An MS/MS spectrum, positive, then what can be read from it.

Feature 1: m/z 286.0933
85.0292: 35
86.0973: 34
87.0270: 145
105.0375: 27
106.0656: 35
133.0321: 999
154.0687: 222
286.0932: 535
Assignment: C13H20NO2S2+; most likely C13H19NO2S2 as [M+H]+. No structure assigned. Likely class: Carboxylic acids and derivatives. Another ion of the same compound would help confirm this. tR 241 s.

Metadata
Organism: Mus musculus
Instrument: Q Exactive
Preparation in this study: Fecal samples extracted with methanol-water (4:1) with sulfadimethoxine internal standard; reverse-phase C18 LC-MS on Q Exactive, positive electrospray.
This injection: treatment: iron-deficient diet; method: C18 reverse phase, positive ESI, Q Exactive; extract: methanol-water (4:1); health: healthy; time: day 75; material: feces
Study: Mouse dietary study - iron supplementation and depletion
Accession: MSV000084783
